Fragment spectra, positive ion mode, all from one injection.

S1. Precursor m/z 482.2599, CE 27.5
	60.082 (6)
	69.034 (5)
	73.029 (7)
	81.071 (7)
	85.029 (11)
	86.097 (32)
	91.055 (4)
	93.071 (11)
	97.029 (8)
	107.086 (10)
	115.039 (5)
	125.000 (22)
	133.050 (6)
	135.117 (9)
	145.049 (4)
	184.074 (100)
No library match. No formula scored well. By mass alone: 135.117 C10H15+, 133.050 C5H9O4+, 107.086 C8H11+, 97.029 C5H5O2+, 93.071 C7H9+, 86.097 C5H12N+, 85.029 C4H5O2+, 81.071 C6H9+.

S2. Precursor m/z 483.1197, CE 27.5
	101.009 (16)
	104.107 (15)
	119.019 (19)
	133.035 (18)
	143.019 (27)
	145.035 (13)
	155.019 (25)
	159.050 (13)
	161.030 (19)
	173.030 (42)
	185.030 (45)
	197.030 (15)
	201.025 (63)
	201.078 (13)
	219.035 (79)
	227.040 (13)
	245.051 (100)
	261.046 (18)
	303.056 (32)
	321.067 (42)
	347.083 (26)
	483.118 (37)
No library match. No formula scored well. Precursor loses C6H10O5 to 321.067, C6H12O6 to 303.056. By mass alone: 104.107 C5H14NO+. Possible markers: 104.107 (choline).

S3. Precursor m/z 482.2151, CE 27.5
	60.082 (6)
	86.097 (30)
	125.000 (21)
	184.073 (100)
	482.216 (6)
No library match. Candidate ion formulas, none certain: C20H37NO10P+ 0.50; C25H33NNaO7+ 0.36. Assuming C20H37NO10P+: assigned ions: 184.073 C5H15NO4P+, 125.000 C2H6O4P+.

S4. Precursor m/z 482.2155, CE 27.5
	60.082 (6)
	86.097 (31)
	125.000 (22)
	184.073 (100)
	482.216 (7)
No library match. Candidate ion formulas, none certain: C20H37NO10P+ 0.60; C25H33NNaO7+ 0.39. Assuming C20H37NO10P+: fragment formulas: 184.073 C5H15NO4P+, 125.000 C2H6O4P+, 86.097 C5H12N+, 60.082 C3H10N+.

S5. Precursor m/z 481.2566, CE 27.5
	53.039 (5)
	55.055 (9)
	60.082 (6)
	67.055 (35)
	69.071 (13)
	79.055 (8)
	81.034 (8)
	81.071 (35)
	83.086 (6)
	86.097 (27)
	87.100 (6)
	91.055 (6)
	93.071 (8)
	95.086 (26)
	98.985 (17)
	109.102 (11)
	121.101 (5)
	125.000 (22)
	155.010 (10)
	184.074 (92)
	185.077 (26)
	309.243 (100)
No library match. No formula scored well. By mass alone: 109.102 C8H13+, 95.086 C7H11+, 93.071 C7H9+, 91.055 C7H7+, 86.097 C5H12N+, 83.086 C6H11+, 81.071 C6H9+, 81.034 C5H5O+, 79.055 C6H7+.

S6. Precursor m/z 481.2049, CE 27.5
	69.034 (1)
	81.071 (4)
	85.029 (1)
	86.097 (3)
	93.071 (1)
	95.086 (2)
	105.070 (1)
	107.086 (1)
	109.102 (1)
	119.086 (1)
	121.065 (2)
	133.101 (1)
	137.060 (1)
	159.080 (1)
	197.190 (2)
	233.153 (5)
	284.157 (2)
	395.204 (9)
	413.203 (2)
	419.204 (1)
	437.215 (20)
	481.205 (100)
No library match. No formula scored well. Precursor loses CO2 to 437.215. By mass alone: 133.101 C10H13+, 121.065 C8H9O+, 119.086 C9H11+, 109.102 C8H13+, 107.086 C8H11+, 105.070 C8H9+, 95.086 C7H11+, 93.071 C7H9+, 86.097 C5H12N+, 85.029 C4H5O2+, 81.071 C6H9+.

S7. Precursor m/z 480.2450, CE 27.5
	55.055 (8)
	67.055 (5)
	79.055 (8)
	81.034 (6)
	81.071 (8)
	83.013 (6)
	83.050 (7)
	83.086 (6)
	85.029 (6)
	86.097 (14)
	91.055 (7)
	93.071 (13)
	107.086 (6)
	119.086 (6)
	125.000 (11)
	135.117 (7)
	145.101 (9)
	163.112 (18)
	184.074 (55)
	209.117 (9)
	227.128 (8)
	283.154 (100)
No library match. No formula scored well. By mass alone: 163.112 C11H15O+, 145.101 C11H13+, 135.117 C10H15+, 119.086 C9H11+, 107.086 C8H11+, 93.071 C7H9+, 91.055 C7H7+, 86.097 C5H12N+, 85.029 C4H5O2+, 83.086 C6H11+, 83.013 C4H3O2+, 81.034 C5H5O+, 79.055 C6H7+.

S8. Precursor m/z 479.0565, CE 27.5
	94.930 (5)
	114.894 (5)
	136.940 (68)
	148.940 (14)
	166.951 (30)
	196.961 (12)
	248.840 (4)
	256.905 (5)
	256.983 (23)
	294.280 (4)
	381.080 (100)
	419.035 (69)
Likely inorganic or metal-containing ion. Estimated probability 0.80.

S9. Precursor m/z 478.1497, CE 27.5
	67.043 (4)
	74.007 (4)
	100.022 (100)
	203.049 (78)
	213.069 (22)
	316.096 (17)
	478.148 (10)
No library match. Candidate ion formulas, none certain: C18H28N3O10S+ 0.26. Precursor loses C6H10O5 to 316.096.

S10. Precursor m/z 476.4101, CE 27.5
	67.055 (31) "C5H7+"
	69.071 (53) "C5H9+"
	69.974 (44)
	79.055 (26) "C6H7+"
	81.071 (100) "C6H9+"
	83.086 (15) "C6H11+"
	91.054 (24) "C7H7+"
	93.070 (54) "C7H9+"
	95.086 (72) "C7H11+"
	105.070 (56) "C8H9+"
	107.086 (56) "C8H11+"
	109.102 (46) "C8H13+"
	119.086 (40) "C9H11+"
	121.102 (45) "C9H13+"
	123.117 (24) "C9H15+"
	127.112 (17) "C8H15O+"
	131.086 (16) "C10H11+"
	133.102 (22) "C10H13+"
	135.117 (23) "C10H15+"
	147.117 (39) "C11H15+"
	159.117 (25) "C12H15+"
	271.242 (16) "C20H31+"
Ion C30H54NO3+, likely [M+NH4]+ of C30H50O3; structure open. Likely class: Prenol lipids. Estimated probability 0.90.

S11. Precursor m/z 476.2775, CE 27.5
	55.055 (5) "C4H7+"
	62.061 (6) "C2H8NO+"
	67.055 (15) "C5H7+"
	69.071 (4) "C5H9+"
	79.055 (7) "C6H7+"
	81.071 (11) "C6H9+"
	93.070 (6) "C7H9+"
	95.086 (9) "C7H11+"
	98.061 (11) "C5H8NO+"
	304.264 (100) "C20H34NO+"
	335.258 (13) "C21H35O3+"
[M+H]+ of C23H42NO7P; probably GP-NAE 18:3, CCC=CCC=CCC=CCCCCCCCC(=O)NCCOP(=O)(O)OCC(O)CO or a near isomer. Likely class: Glycerophospholipids. Estimated probability 0.71.
Structure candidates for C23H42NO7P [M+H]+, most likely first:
  GP-NAE 18:3, CCC=CCC=CCC=CCCCCCCCC(=O)NCCOP(=O)(O)OCC(O)CO (71%)
  other (29%)

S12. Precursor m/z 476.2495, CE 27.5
	67.055 (6) "C5H7+"
	69.034 (9) "C4H5O+"
	81.071 (12) "C6H9+"
	85.029 (11) "C4H5O2+"
	86.061 (17) "C4H8NO+"
	91.055 (6) "C7H7+"
	93.071 (8) "C7H9+"
	95.086 (12) "C7H11+"
	99.081 (9) "C6H11O+"
	105.070 (12) "C8H9+"
	107.086 (13) "C8H11+"
	109.065 (7) "C7H9O+"
	116.107 (8) "C6H14NO+"
	119.086 (20) "C9H11+"
	133.101 (100) "C10H13+"
	135.117 (22) "C10H15+"
	175.148 (55) "C13H19+"
	184.073 (8)
	198.113 (78) "C10H16NO3+"
	216.123 (50) "C10H18NO4+"
	360.165 (14) "C16H26NO8+"
	378.175 (9)
Ion C22H38NO10+, likely [M+H]+ of C22H37NO10; structure open. Estimated probability 0.71.

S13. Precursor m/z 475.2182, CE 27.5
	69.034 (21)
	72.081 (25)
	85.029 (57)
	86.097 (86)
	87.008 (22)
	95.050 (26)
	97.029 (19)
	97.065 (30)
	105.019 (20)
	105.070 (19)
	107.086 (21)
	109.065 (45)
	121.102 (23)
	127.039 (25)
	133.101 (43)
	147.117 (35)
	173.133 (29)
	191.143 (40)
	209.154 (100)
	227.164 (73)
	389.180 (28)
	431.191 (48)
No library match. No formula scored well. By mass alone: 173.133 C13H17+, 147.117 C11H15+, 133.101 C10H13+, 127.039 C6H7O3+, 121.102 C9H13+, 109.065 C7H9O+, 107.086 C8H11+, 105.070 C8H9+, 105.019 C3H5O4+, 97.065 C6H9O+, 97.029 C5H5O2+, 95.050 C6H7O+, 87.008 C3H3O3+, 86.097 C5H12N+, 85.029 C4H5O2+, 72.081 C4H10N+, 69.034 C4H5O+. Possible markers: 86.097 (leucine or isoleucine immonium).

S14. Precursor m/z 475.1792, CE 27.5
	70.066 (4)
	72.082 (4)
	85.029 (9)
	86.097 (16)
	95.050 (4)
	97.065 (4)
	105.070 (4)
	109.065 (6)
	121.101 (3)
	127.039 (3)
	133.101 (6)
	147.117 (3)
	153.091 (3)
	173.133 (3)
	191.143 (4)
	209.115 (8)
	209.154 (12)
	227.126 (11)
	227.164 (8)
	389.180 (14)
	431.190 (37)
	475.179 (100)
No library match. No formula scored well. Precursor loses CO2 to 431.190, C3H2O3 to 389.180. By mass alone: 173.133 C13H17+, 147.117 C11H15+, 133.101 C10H13+, 127.039 C6H7O3+, 121.101 C9H13+, 109.065 C7H9O+, 105.070 C8H9+, 97.065 C6H9O+, 95.050 C6H7O+, 86.097 C5H12N+, 85.029 C4H5O2+. Possible markers: 86.097 (leucine or isoleucine immonium).

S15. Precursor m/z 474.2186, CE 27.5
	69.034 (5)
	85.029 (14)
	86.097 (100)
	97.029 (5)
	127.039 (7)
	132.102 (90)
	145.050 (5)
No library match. Candidate ion formulas, none certain: C18H36NO13+ 0.86. Assuming C18H36NO13+: peaks explained: 145.050 C6H9O4+, 127.039 C6H7O3+, 97.029 C5H5O2+, 85.029 C4H5O2+, 69.034 C4H5O+.

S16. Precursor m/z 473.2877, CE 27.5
	55.055 (1) "C4H7+"
	57.034 (1) "C3H5O+"
	67.055 (2) "C5H7+"
	69.071 (1) "C5H9+"
	79.055 (1) "C6H7+"
	81.071 (3) "C6H9+"
	83.050 (1) "C5H7O+"
	83.086 (1) "C6H11+"
	85.029 (1) "C4H5O2+"
	93.071 (1) "C7H9+"
	95.086 (2) "C7H11+"
	97.029 (1) "C5H5O2+"
	98.985 (3)
	105.071 (1) "C8H9+"
	109.102 (1) "C8H13+"
	111.045 (1) "C6H7O2+"
	121.102 (1) "C9H13+"
	137.000 (2)
	155.010 (2)
	211.036 (1)
	337.273 (1) "C19H38NaO3+"
	473.288 (100) "C26H42NaO6+ precursor"
Best ion formula, uncertain: C26H42NaO6+. Estimated probability 0.59.

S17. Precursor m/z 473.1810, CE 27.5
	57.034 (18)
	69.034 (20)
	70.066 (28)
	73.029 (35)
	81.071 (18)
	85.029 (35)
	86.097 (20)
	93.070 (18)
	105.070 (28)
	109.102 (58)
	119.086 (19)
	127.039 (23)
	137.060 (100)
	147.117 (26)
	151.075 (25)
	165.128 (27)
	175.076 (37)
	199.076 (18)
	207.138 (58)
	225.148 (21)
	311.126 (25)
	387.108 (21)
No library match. No formula scored well. By mass alone: 165.128 C11H17O+, 147.117 C11H15+, 127.039 C6H7O3+, 119.086 C9H11+, 109.102 C8H13+, 105.070 C8H9+, 93.070 C7H9+, 86.097 C5H12N+, 85.029 C4H5O2+, 81.071 C6H9+. Possible markers: 86.097 (leucine or isoleucine immonium).

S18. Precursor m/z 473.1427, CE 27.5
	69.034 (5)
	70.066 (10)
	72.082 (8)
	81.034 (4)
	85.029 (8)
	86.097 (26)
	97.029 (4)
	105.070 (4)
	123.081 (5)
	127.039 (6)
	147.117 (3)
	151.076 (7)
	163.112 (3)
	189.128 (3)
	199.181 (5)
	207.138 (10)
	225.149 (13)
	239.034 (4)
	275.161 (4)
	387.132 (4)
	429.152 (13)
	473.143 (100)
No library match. No formula scored well. By mass alone: 163.112 C11H15O+, 147.117 C11H15+, 127.039 C6H7O3+, 123.081 C8H11O+, 105.070 C8H9+, 97.029 C5H5O2+, 86.097 C5H12N+, 85.029 C4H5O2+, 81.034 C5H5O+. Possible markers: 86.097 (leucine or isoleucine immonium).

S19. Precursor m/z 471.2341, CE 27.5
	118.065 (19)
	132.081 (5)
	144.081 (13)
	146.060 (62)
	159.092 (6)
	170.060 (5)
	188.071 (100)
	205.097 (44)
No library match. Candidate ion formulas, none certain: C22H35N2O9+ 0.62. Assuming C22H35N2O9+: fragment formulas: 205.097 C11H13N2O2+, 188.071 C11H10NO2+, 170.060 C11H8NO+, 159.092 C10H11N2+, 146.060 C9H8NO+, 144.081 C10H10N+, 132.081 C9H10N+, 118.065 C8H8N+.

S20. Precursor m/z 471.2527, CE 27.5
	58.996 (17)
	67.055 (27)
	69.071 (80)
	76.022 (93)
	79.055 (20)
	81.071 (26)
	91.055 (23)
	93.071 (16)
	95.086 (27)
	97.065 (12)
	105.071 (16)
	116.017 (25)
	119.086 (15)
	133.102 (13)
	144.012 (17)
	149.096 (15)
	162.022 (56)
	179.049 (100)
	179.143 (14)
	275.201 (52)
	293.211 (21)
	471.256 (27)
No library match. No formula scored well. By mass alone: 149.096 C10H13O+, 133.102 C10H13+, 119.086 C9H11+, 105.071 C8H9+, 97.065 C6H9O+, 95.086 C7H11+, 93.071 C7H9+, 91.055 C7H7+, 81.071 C6H9+, 79.055 C6H7+. Possible markers: 91.055 (benzyl or tropylium).

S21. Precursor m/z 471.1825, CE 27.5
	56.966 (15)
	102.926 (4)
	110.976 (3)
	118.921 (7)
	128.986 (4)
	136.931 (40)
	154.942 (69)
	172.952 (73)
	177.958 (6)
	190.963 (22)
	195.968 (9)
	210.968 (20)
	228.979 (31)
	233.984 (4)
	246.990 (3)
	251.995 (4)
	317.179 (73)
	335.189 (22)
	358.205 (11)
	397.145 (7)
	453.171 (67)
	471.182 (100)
Likely iron adduct ion: FeC17H39N2O7S+. Estimated probability 0.50.

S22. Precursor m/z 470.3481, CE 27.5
	55.055 (10) "C4H7+"
	67.055 (50) "C5H7+"
	69.071 (13) "C5H9+"
	79.055 (23) "C6H7+"
	81.071 (70) "C6H9+"
	83.086 (16) "C6H11+"
	91.055 (20) "C7H7+"
	93.070 (46) "C7H9+"
	95.086 (27) "C7H11+"
	97.066 (11) "C6H9O+"
	105.071 (10) "C8H9+"
	107.086 (24) "C8H11+"
	121.101 (15) "C9H13+"
	131.086 (15) "C10H11+"
	133.101 (22) "C10H13+"
	135.117 (22) "C10H15+"
	149.133 (41) "C11H17+"
	159.117 (32) "C12H15+"
	177.128 (25) "C12H17O+"
	195.138 (99) "C12H19O2+"
	213.149 (29) "C12H21O3+"
	227.164 (100) "C13H23O3+"
Best ion formula, uncertain: C26H48NO6+. Estimated probability 0.76.

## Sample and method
Species named by the depositors: Calystegia hederacea
MS platform: Q Exactive
Title: Reference metabolome of Calystegia hederacea, several tissues, redundant spectra removed
